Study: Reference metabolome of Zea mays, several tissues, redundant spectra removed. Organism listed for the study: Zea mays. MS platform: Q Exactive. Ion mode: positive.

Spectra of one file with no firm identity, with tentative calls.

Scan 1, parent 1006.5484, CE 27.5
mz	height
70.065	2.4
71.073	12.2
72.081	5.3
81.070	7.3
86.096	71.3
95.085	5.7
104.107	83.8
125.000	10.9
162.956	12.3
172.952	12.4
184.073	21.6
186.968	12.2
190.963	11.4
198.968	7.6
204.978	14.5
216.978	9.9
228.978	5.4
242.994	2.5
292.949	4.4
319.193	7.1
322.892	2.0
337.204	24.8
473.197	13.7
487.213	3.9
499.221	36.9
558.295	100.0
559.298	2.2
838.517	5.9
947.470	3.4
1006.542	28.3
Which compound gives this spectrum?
Low-mass fragments fit 104.107 C5H14NO+, 95.085 C7H11+, 86.096 C5H12N+, 81.070 C6H9+, 72.081 C4H10N+. Possible markers: 104.107 (choline). No formula scored well. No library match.

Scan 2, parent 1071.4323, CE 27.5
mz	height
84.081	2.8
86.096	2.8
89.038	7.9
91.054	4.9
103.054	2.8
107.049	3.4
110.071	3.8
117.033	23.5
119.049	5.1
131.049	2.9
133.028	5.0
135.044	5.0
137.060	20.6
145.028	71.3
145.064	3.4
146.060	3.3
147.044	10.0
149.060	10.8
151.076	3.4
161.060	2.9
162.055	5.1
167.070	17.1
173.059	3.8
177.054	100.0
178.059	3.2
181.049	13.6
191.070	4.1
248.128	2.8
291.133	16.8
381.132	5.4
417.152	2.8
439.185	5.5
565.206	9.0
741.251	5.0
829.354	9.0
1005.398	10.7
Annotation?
Low-mass fragments fit 137.060 C8H9O2+, 89.038 C7H5+. No formula scored well. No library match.

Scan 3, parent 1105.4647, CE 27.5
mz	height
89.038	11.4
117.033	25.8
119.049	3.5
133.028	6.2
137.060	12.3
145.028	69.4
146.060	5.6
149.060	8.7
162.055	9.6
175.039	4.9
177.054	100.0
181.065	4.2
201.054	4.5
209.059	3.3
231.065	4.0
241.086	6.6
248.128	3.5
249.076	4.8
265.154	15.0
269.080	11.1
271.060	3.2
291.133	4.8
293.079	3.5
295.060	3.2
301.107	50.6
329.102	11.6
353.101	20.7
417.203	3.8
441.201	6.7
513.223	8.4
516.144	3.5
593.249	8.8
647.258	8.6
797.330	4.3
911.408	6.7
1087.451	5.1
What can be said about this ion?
Low-mass fragments fit 137.060 C8H9O2+, 89.038 C7H5+. No formula scored well. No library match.

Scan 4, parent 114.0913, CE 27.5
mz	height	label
55.018	0.7	C3H3O+ (loss of C3H9N)
55.054	1.2	C4H7+ (loss of C2H5NO)
68.049	0.8	C4H6N+ (loss of C2H6O)
69.070	6.2	C5H9+ (loss of CH3NO)
71.029	6.0
72.081	0.7	C4H10N+ (loss of C2H2O)
79.054	8.4	C6H7+ (loss of H2O + NH3)
80.034	6.4
86.096	0.7	C5H12N+ (loss of CO)
89.040	0.5
96.081	6.6	C6H10N+ (loss of H2O)
97.065	2.4	C6H9O+ (loss of NH3)
114.091	100.0	precursor
What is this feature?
Tentatively Caprolactam, OC1=NCCCCC1 (C6H11NO, [M+H]+).
Structure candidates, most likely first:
  Caprolactam, OC1=NCCCCC1 as [M+H]+ 0.66
  Aminocaproic acid, NCCCCCC(=O)O as [M+H-H2O]+ 0.04
  not listed 0.30

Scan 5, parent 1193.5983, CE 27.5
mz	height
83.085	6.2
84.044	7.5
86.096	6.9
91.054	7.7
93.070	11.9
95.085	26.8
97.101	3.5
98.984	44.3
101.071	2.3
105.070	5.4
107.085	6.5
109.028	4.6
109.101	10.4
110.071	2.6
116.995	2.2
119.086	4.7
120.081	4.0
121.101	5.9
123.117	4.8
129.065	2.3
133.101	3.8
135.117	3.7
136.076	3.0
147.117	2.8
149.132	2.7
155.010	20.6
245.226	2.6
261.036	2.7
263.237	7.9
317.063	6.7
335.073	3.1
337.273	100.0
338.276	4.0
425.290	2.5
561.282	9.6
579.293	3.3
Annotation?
Low-mass fragments fit 121.101 C9H13+, 109.101 C8H13+, 107.085 C8H11+, 105.070 C8H9+, 95.085 C7H11+, 93.070 C7H9+, 91.054 C7H7+, 86.096 C5H12N+, 84.044 C4H6NO+, 83.085 C6H11+. No formula scored well. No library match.

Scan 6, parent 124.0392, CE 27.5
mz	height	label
53.039	0.5
78.033	0.8	C5H4N+ (loss of CH2O2)
80.049	14.4	C5H6N+ (loss of CO2)
82.065	0.9
96.044	10.9	C5H6NO+ (loss of CO)
124.039	100.0	precursor
Best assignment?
[M+H]+ of C6H5NO2, probably nicotinic acid, O=C(O)c1cccnc1. Likely class: Pyridines and derivatives.
Structure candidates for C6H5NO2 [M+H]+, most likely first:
  nicotinic acid, O=C(O)c1cccnc1 0.74
  Isonicotinic acid, O=C(O)c1ccncc1 0.07
  1,4-dihydrofuro[3,4-b]pyrrol-6-one, O=C1OCc2cc[nH]c21 0.03
  not listed 0.16

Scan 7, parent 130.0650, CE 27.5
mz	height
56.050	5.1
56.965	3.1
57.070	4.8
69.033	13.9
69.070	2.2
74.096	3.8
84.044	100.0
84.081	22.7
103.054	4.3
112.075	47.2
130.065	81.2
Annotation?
No formula scored well. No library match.

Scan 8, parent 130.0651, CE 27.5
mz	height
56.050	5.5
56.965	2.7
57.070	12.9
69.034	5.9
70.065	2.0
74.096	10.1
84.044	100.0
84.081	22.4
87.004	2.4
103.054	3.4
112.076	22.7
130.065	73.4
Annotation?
Tentative composition C9H8N+. The call may need more than this one scan. Much of the strong signal is not assigned to this ion.
